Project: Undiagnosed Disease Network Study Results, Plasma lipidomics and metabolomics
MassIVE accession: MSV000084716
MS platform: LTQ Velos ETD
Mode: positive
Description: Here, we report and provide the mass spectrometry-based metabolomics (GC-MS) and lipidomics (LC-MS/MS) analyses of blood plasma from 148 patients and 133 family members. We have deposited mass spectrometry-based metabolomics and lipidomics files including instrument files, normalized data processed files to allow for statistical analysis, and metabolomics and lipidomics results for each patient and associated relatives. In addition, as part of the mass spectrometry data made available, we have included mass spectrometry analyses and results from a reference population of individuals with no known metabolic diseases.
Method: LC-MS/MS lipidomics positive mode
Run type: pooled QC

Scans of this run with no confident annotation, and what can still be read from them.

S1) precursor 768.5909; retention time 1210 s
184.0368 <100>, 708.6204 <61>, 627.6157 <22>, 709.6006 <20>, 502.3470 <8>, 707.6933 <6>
Likely formula C44H82NO7P ([M+H]+, ion C44H83NO7P+).

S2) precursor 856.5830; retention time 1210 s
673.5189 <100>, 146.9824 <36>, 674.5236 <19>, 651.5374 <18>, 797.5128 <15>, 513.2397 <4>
Tentatively the lipid PC 40:6 (C48H84NO8P, [M+Na]+).
Annotated peaks: 146.9824 C2H5NaO4P+; 513.2397 C27H39NaO6P+; 651.5374 C43H71O4+; 797.5128 C45H75NaO8P+ loss of C3H9N

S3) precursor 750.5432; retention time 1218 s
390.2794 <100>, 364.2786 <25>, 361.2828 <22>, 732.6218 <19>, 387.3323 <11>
Ion formula probably C43H77NO7P+.

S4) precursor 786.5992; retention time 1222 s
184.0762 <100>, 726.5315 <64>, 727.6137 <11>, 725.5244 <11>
Ion formula probably C44H85NO8P+. Class: Glycerophospholipids. This scan alone may not settle the call.
Annotated peaks: 184.0762 C12H10NO+

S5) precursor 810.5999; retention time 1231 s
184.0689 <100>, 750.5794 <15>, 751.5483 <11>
Ion formula probably C46H85NO8P+.

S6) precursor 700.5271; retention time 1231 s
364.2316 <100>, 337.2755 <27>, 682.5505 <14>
Ion formula probably C39H75NO7P+. Class: Glycerophospholipids.
Annotated peaks: 337.2755 C21H37O3+

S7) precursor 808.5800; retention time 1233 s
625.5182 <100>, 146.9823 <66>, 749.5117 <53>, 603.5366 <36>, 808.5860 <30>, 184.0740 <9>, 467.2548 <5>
Ion formula probably C44H84NNaO8P+. Class: Glycerophospholipids.
Annotated peaks: 146.9823 C2H5NaO4P+; 467.2548 C23H41NaO6P+; 603.5366 C39H71O4+; 749.5117 C41H75NaO8P+ loss of C3H9N; 808.5860 C44H84NNaO8P+ (precursor)

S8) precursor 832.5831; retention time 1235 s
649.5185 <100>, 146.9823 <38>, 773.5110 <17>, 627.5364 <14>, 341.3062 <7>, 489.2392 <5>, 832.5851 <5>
Tentatively the lipid PC 38:4 (C46H84NO8P, [M+Na]+).
Annotated peaks: 146.9823 C2H5NaO4P+; 341.3062 C21H41O3+; 489.2392 C25H39NaO6P+; 773.5110 C43H75NaO8P+ loss of C3H9N; 832.5851 C46H84NNaO8P+ (precursor)

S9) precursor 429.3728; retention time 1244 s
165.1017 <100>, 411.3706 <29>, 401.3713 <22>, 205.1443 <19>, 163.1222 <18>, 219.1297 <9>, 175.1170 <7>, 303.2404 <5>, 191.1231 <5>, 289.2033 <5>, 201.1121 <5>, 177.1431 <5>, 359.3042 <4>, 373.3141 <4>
Ion formula C29H49O2+; adduct and structure open. This scan alone may not settle the call. Some main peaks are unassigned, so the spectrum may be mixed.

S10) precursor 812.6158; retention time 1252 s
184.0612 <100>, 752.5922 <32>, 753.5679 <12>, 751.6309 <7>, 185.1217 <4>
Likely formula C46H86NO8P ([M+H]+, ion C46H87NO8P+). This scan alone may not settle the call.
Annotated peaks: 184.0612 C8H10NO4+; 753.5679 C43H80NO7P+•

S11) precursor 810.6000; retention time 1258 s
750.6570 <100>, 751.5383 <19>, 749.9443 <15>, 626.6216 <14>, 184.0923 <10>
Ion formula probably C46H85NO8P+. Some main peaks are unassigned, so the spectrum may be mixed.

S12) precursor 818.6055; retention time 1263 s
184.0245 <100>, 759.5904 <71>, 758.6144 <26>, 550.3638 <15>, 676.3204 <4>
Ion formula probably C48H85NO7P+. This scan alone may not settle the call.

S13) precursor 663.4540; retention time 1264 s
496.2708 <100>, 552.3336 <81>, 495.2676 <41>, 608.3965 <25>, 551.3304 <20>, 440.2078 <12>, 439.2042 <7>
Likely Tris(2,4-di-tert-butylphenyl)phosphate, CC(C)(C)c1ccc(OP(=O)(Oc2ccc(C(C)(C)C)cc2C(C)(C)C)Oc2ccc(C(C)(C)C)cc2C(C)(C)C)c(C(C)(C)C)c1 (C42H63O4P, [M+H]+).

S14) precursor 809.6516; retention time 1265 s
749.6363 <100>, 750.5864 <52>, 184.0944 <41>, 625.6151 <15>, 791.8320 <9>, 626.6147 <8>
Ion formula probably C47H90N2O6P+. This scan alone may not settle the call.

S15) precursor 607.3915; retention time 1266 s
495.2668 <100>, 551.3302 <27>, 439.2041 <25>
Likely formula C38H55O4P ([M+H]+, ion C38H56O4P+). Class: Organic phosphoric acids and derivatives.
Chance of each structure for C38H55O4P [M+H]+: CC(C)(C)c1ccc(OP(=O)(Oc2ccc(C(C)(C)C)cc2C(C)(C)C)Oc2ccc(C(C)(C)C)cc2C(C)(C)C)cc1 (in silico): 0.16; (2-tert-butylphenyl) bis(2,4-ditert-butylphenyl) phosphate, CC(C)(C)c1ccc(OP(=O)(Oc2ccccc2C(C)(C)C)Oc2ccc(C(C)(C)C)cc2C(C)(C)C)c(C(C)(C)C)c1: 0.04; something else: 0.80
Annotated peaks: 439.2041 C26H32O4P+; 495.2668 C30H40O4P+; 551.3302 C34H48O4P+ loss of C4H8

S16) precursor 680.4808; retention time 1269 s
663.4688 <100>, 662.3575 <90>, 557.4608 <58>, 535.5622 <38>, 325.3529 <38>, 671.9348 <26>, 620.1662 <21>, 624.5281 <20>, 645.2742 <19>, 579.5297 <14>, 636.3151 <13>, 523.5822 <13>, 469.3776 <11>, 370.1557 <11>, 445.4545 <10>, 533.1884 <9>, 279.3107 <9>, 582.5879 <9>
Ion formula probably C42H67NO4P+. Another ion of the same compound would help confirm this.

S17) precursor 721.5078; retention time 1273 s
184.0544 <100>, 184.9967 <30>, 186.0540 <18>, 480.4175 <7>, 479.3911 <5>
Ion formula probably C38H73O12+. This scan alone may not settle the call. Some main peaks are unassigned, so the spectrum may be mixed.

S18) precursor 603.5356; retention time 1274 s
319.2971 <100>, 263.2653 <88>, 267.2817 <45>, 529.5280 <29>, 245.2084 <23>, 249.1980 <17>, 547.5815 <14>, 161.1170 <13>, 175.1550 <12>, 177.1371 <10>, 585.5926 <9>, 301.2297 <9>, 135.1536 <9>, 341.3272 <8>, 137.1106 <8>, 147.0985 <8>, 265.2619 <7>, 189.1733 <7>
Ion formula probably C39H71O4+.

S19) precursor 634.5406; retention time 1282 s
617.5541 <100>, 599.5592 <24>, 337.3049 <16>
Ion formula probably C39H72NO5+. Some main peaks are unassigned, so the spectrum may be mixed.

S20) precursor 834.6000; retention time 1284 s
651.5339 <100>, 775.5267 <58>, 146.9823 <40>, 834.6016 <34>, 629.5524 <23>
Ion formula probably C46H86NNaO8P+. Class: Glycerophospholipids.
Annotated peaks: 146.9823 C2H5NaO4P+; 629.5524 C41H73O4+; 775.5267 C43H77NaO8P+ loss of C3H9N; 834.6016 C46H86NNaO8P+ (precursor)

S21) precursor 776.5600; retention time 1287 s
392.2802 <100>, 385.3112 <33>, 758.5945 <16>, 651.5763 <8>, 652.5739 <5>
Tentatively the lipid PE 40:5 (C45H80NO8P, [M+H-H2O]+).
Annotated peaks: 385.3112 C26H41O2+; 392.2802 C23H38NO4+

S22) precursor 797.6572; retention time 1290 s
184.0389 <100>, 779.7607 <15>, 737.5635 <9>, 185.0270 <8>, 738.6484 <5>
Tentatively the lipid SM 41:3;O2 (C46H89N2O6P, [M+H]+). This scan alone may not settle the call.
Annotated peaks: 184.0389 C11H6NO2+

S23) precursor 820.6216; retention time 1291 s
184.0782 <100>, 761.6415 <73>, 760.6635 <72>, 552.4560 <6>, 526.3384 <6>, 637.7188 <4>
Ion formula probably C48H87NO7P+. Some main peaks are unassigned, so the spectrum may be mixed.

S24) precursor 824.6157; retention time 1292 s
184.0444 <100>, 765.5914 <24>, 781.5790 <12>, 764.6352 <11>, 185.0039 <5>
Ion formula probably C47H87NO8P+.
Annotated peaks: 781.5790 C45H82O8P+ loss of C2H5N

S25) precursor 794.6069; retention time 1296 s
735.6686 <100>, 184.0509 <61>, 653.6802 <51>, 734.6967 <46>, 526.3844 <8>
Ion formula probably C46H85NO7P+. This scan alone may not settle the call. Some main peaks are unassigned, so the spectrum may be mixed.
